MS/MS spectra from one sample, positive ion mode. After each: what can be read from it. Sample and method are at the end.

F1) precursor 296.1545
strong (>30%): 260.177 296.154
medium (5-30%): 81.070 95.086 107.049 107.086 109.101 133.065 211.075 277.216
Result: Mass differences fit HCl to 260.177. Fragments with one fitting formula: 109.101 C8H13+, 107.086 C8H11+, 107.049 C7H7O+, 95.086 C7H11+, 81.070 C6H9+. No confident formula. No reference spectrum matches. Observed at 4.3 min.

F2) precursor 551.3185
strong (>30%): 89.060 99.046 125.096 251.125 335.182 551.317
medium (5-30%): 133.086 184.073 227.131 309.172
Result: Fragments with one fitting formula: 125.096 C8H13O+, 89.060 C4H9O2+. Often a marker: 89.060 (polyethylene glycol unit); isomers are possible. No confident formula. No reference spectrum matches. Observed at 4.3 min.

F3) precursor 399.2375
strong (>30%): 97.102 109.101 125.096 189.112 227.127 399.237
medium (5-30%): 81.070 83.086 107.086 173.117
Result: Ion C21H35O7+, likely [M+H]+ of C21H34O7; structure open. Observed at 4.4 min.
Peak assignments: 81.070 C6H9+; 83.086 C6H11+; 97.102 C7H13+; 107.086 C8H11+; 109.101 C8H13+; 125.096 C8H13O+; 173.117 C9H17O3+; 189.112 C9H17O4+; 227.127 C12H19O4+; 399.237 C21H35O7+ precursor

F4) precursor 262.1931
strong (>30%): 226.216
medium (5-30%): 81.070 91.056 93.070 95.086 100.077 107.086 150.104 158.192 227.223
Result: Mass differences fit HCl to 226.216. Fragments with one fitting formula: 107.086 C8H11+, 95.086 C7H11+, 93.070 C7H9+, 81.070 C6H9+. No confident formula. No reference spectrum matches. Observed at 4.4 min.

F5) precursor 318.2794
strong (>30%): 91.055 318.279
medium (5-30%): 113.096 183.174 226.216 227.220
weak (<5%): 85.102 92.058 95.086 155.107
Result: Ion C21H36NO+, likely [M]+ of C21H36NO; structure open. Observed at 4.4 min.
Candidates for C21H36NO [M]+, with the chance of each: CC(=O)CCCCCCCCCC[N+](C)(C)Cc1ccccc1 (in silico) (10%); none of these (90%)
Peak assignments: 85.102 C6H13+; 91.055 C7H7+; 95.086 C7H11+; 113.096 C7H13O+; 183.174 C12H23O+; 226.216 C14H28NO+ (loss of C7H8); 318.279 C21H36NO+ precursor

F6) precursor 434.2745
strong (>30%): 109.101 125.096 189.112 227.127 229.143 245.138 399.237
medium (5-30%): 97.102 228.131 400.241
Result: Ion C21H40NO8+, likely [M+NH4]+ of C21H36O8; structure open. Observed at 4.4 min.
Peak assignments: 97.102 C7H13+; 109.101 C8H13+; 125.096 C8H13O+; 189.112 C9H17O4+; 227.127 C12H19O4+; 229.143 C12H21O4+; 245.138 C12H21O5+; 399.237 C21H35O7+ (loss of H2O + NH3)

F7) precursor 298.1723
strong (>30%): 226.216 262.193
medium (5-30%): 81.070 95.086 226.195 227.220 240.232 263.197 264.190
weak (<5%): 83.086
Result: Fragments with one fitting formula: 95.086 C7H11+, 81.070 C6H9+. No confident formula. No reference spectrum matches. Observed at 4.4 min.

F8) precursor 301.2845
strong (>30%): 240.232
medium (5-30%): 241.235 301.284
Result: Likely lauramidopropyl dimethylamine oxide, CCCCCCCCCCCC(=O)NCCC[N+](C)(C)[O-] or a close isomer (C17H36N2O2, [M+H]+). Likely class: Fatty Acyls. Observed at 4.4 min.
Candidates for C17H36N2O2 [M+H]+, with the chance of each: lauramidopropyl dimethylamine oxide, CCCCCCCCCCCC(=O)NCCC[N+](C)(C)[O-] (76%); none of these (24%)
Peak assignments: 240.232 C15H30NO+ (loss of C2H7NO); 301.284 C17H37N2O2+ precursor

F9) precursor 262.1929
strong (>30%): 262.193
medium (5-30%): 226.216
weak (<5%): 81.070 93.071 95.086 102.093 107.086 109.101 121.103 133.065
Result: Mass differences fit HCl to 226.216. Fragments with one fitting formula: 109.101 C8H13+, 107.086 C8H11+, 95.086 C7H11+, 81.070 C6H9+. No confident formula. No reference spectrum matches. Observed at 4.5 min.

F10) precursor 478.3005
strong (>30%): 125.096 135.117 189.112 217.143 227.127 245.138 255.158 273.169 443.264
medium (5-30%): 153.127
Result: Ion formula probably C23H44NO9+. Observed at 4.5 min.
Peak assignments: 125.096 C8H13O+; 135.117 C10H15+; 153.127 C10H17O+; 189.112 C9H17O4+; 217.143 C11H21O4+; 227.127 C12H19O4+; 245.138 C12H21O5+; 255.158 C14H23O4+; 273.169 C14H25O5+; 443.264 C23H39O8+ (loss of H2O + NH3)

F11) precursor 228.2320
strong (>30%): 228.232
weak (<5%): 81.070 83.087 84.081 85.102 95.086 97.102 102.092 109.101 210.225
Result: Ion formula probably C14H30NO+. Observed at 4.5 min.
Candidates for C14H29NO [M+H]+, with the chance of each: NN-Dimethyllauramide, CCCCCCCCCCCC(=O)N(C)C (7%); Tetradecanamide, CCCCCCCCCCCCCC(N)=O (4%); none of these (89%)
Peak assignments: 81.070 C6H9+; 84.081 C5H10N+; 85.102 C6H13+; 95.086 C7H11+; 97.102 C7H13+; 102.092 C5H12NO+; 109.101 C8H13+; 228.232 C14H30NO+ precursor

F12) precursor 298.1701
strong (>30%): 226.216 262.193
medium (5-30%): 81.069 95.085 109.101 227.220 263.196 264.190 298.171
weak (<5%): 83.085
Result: Mass differences fit HCl to 262.193. Fragments with one fitting formula: 109.101 C8H13+, 81.069 C6H9+. No confident formula. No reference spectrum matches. Observed at 4.5 min.

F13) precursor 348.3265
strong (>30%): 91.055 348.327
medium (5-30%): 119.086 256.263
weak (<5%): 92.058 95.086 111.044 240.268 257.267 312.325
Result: Ion C23H42NO+, likely [M]+ of C23H42NO; structure open. Likely class: Benzene and substituted derivatives. Observed at 4.6 min.
Peak assignments: 91.055 C7H7+; 95.086 C7H11+; 119.086 C9H11+; 240.268 C16H34N+; 256.263 C16H34NO+ (loss of C7H8); 348.327 C23H42NO+ precursor

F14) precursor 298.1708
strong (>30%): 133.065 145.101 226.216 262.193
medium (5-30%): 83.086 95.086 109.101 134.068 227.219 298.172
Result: Fragments with one fitting formula: 95.086 C7H11+, 83.086 C6H11+. No confident formula. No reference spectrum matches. Observed at 4.6 min.

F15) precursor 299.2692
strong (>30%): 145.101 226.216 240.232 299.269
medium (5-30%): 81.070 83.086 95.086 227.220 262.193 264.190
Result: Ion formula probably C17H35N2O2+. This scan alone may not settle the call. Observed at 4.6 min.
Peak assignments: 81.070 C6H9+; 83.086 C6H11+; 95.086 C7H11+; 145.101 C11H13+; 226.216 C14H28NO+ (loss of C3H7NO); 240.232 C15H30NO+ (loss of C2H5NO); 299.269 C17H35N2O2+ precursor

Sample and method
Source given for the study: environmental samples
Instrument: Q Exactive
Preparation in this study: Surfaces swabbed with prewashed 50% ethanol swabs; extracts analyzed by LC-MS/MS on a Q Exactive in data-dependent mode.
Extract: 50% ethanol swab
Setting: roommates apartment
Material: surface swab
Study: MS Human Habitat Group 4
Keywords: Room, floor, furniture, environment
